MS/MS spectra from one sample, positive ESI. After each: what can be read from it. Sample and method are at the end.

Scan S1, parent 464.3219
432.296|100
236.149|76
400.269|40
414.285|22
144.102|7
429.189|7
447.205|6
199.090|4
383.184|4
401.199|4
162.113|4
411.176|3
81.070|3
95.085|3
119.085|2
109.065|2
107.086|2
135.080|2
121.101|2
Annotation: Ion formula probably C23H46NO8+. (p = 0.57). tR 7.0 min.
Peak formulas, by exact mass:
144.102 C7H14NO2+
236.149 C10H22NO5+
400.269 C21H38NO6+ (loss of C2H8O2)
414.285 C22H40NO6+ (loss of CH6O2)
432.296 C22H42NO7+ (loss of CH4O)

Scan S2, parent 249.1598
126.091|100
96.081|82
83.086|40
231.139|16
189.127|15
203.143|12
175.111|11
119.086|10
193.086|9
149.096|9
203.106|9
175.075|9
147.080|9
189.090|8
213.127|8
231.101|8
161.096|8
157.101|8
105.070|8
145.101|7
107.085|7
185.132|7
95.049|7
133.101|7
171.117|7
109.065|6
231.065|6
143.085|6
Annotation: Ion formula probably C14H21N2O2+. (p = 0.65). tR 7.0 min.
Peak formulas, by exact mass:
83.086 C6H11+ (loss of C8H10N2O2)
95.049 C6H7O+ (loss of C8H14N2O)
96.081 C6H10N+ (loss of C8H11NO2)
105.070 C8H9+ (loss of C6H12N2O2)
107.085 C8H11+ (loss of C6H10N2O2)
109.065 C7H9O+ (loss of C7H12N2O)
119.086 C9H11+ (loss of C5H10N2O2)
126.091 C7H12NO+ (loss of C7H9NO)
133.101 C10H13+ (loss of C4H8N2O2)
143.085 C11H11+ (loss of C3H10N2O2)
145.101 C11H13+ (loss of C3H8N2O2)
147.080 C10H11O+ (loss of C4H10N2O)
149.096 C10H13O+ (loss of C4H8N2O)
157.101 C12H13+ (loss of C2H8N2O2)
161.096 C11H13O+ (loss of C3H8N2O)
171.117 C13H15+ (loss of CH6N2O2)
175.075 C11H11O2+ (loss of C3H10N2)
175.111 C12H15O+ (loss of C2H6N2O)
189.090 C12H13O2+ (loss of C2H8N2)
189.127 C13H17O+ (loss of CH4N2O)
203.106 C13H15O2+ (loss of CH6N2)

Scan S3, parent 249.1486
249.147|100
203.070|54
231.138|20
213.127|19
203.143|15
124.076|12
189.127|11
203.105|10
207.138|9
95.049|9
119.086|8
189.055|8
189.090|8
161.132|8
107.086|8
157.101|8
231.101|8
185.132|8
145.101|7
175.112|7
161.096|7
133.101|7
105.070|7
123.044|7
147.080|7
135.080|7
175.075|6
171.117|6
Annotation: Mass differences fit H2O to 231.138, 2 H2O to 213.127, CH2O2 to 203.143, C2H4O2 to 189.127. Low-mass fragments fit 171.117 C13H15+, 161.132 C12H17+, 157.101 C12H13+, 145.101 C11H13+, 135.080 C9H11O+, 133.101 C10H13+, 123.044 C7H7O2+, 119.086 C9H11+, 107.086 C8H11+, 105.070 C8H9+, 95.049 C6H7O+. Formula: undetermined. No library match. tR 6.7 min.

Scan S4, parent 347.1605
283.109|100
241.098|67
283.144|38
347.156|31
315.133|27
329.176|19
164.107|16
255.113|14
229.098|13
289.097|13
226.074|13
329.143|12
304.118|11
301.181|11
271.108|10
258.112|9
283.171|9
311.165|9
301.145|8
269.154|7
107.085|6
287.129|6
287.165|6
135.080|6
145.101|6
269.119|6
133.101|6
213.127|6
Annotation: C18H23N2O5+; most likely C18H22N2O5 as [M+H]+. No structure assigned. (p = 0.89). tR 6.9 min.
Peak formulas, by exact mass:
107.085 C8H11+
133.101 C10H13+
135.080 C9H11O+
145.101 C11H13+
164.107 C10H14NO+ (loss of C8H9NO4)
213.127 C15H17O+ (loss of C3H6N2O4)
226.074 C13H10N2O2+•
229.098 C13H13N2O2+ (loss of C5H10O3)
241.098 C14H13N2O2+ (loss of C4H10O3)
255.113 C15H15N2O2+ (loss of C3H8O3)
258.112 C15H16NO3+ (loss of C3H7NO2)
271.108 C15H15N2O3+ (loss of C3H8O2)
283.109 C16H15N2O3+ (loss of C2H8O2)
283.144 C17H19N2O2+ (loss of CH2O2 + H2O)
304.118 C16H18NO5+ (loss of C2H5N)
315.133 C17H19N2O4+ (loss of CH4O)
347.156 precursor

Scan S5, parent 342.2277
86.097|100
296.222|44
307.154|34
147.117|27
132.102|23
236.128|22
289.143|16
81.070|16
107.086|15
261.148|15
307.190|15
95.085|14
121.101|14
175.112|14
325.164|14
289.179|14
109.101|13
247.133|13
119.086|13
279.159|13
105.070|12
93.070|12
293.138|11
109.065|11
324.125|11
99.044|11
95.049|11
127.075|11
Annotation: C18H32NO5+; most likely C18H31NO5 as [M+H]+. No structure assigned. (p = 0.78). tR 6.8 min.
Peak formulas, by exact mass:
81.070 C6H9+
86.097 C5H12N+
93.070 C7H9+
95.049 C6H7O+
95.085 C7H11+
99.044 C5H7O2+
105.070 C8H9+
107.086 C8H11+
109.065 C7H9O+
109.101 C8H13+
119.086 C9H11+
121.101 C9H13+
127.075 C7H11O2+
132.102 C6H14NO2+
147.117 C11H15+ (loss of C7H17NO5)
175.112 C12H15O+ (loss of C6H17NO4)
247.133 C15H19O3+ (loss of C3H13NO2)
261.148 C16H21O3+ (loss of C2H11NO2)
279.159 C16H23O4+ (loss of C2H9NO)
289.179 C18H25O3+ (loss of 2 H2O + NH3)
296.222 C17H30NO3+ (loss of CH2O2)
307.190 C18H27O4+ (loss of H2O + NH3)

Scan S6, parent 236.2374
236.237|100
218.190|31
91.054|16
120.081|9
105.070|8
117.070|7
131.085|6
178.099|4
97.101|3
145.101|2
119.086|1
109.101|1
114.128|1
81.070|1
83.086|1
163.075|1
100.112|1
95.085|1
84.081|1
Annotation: Ion formula probably C16H30N+. tR 6.9 min.

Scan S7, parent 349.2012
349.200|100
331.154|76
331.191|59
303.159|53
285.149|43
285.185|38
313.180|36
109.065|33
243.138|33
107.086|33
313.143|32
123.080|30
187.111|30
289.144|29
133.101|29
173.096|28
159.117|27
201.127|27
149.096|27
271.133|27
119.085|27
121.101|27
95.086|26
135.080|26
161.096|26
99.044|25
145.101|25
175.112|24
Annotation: C20H29O5+; most likely C20H28O5 as [M+H]+. No structure assigned. (p = 0.88). tR 6.7 min.
Peak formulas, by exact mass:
95.086 C7H11+
99.044 C5H7O2+
107.086 C8H11+
109.065 C7H9O+
119.085 C9H11+
121.101 C9H13+
123.080 C8H11O+
133.101 C10H13+
135.080 C9H11O+
145.101 C11H13+
149.096 C10H13O+
159.117 C12H15+ (loss of C8H14O5)
161.096 C11H13O+ (loss of C9H16O4)
173.096 C12H13O+ (loss of C8H16O4)
175.112 C12H15O+ (loss of C8H14O4)
187.111 C13H15O+ (loss of C7H14O4)
201.127 C14H17O+ (loss of C6H12O4)
243.138 C16H19O2+ (loss of C4H10O3)
271.133 C17H19O3+ (loss of C3H10O2)
285.149 C18H21O3+ (loss of C2H8O2)
285.185 C19H25O2+ (loss of CH2O2 + H2O)
289.144 C17H21O4+ (loss of C3H8O)
303.159 C18H23O4+ (loss of C2H6O)
313.180 C20H25O3+ (loss of 2 H2O)
331.191 C20H27O4+ (loss of H2O)
349.200 precursor

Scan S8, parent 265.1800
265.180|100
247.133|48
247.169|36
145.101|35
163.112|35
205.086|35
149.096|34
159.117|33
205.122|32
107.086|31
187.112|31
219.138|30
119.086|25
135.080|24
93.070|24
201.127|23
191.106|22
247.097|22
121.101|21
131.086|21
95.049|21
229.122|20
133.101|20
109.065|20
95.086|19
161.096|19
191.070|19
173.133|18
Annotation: The ion is C16H25O3+. (p = 0.99). tR 6.7 min.
Peak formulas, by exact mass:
93.070 C7H9+ (loss of C9H16O3)
95.049 C6H7O+ (loss of C10H18O2)
95.086 C7H11+ (loss of C9H14O3)
107.086 C8H11+ (loss of C8H14O3)
109.065 C7H9O+ (loss of C9H16O2)
119.086 C9H11+ (loss of C7H14O3)
121.101 C9H13+ (loss of C7H12O3)
131.086 C10H11+ (loss of C6H14O3)
133.101 C10H13+ (loss of C6H12O3)
135.080 C9H11O+ (loss of C7H14O2)
145.101 C11H13+ (loss of C5H12O3)
149.096 C10H13O+ (loss of C6H12O2)
159.117 C12H15+ (loss of C4H10O3)
161.096 C11H13O+ (loss of C5H12O2)
163.112 C11H15O+ (loss of C5H10O2)
173.133 C13H17+ (loss of C3H8O3)
187.112 C13H15O+ (loss of C3H10O2)
191.106 C12H15O2+ (loss of C4H10O)
201.127 C14H17O+ (loss of C2H8O2)
205.122 C13H17O2+ (loss of C3H8O)
219.138 C14H19O2+ (loss of C2H6O)
247.169 C16H23O2+ (loss of H2O)
265.180 precursor

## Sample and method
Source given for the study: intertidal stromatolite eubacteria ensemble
MS platform: Q Exactive
Material: pool water (dissolved organic matter)
Setting: stromatolite barrage pool
Site: S2
Method: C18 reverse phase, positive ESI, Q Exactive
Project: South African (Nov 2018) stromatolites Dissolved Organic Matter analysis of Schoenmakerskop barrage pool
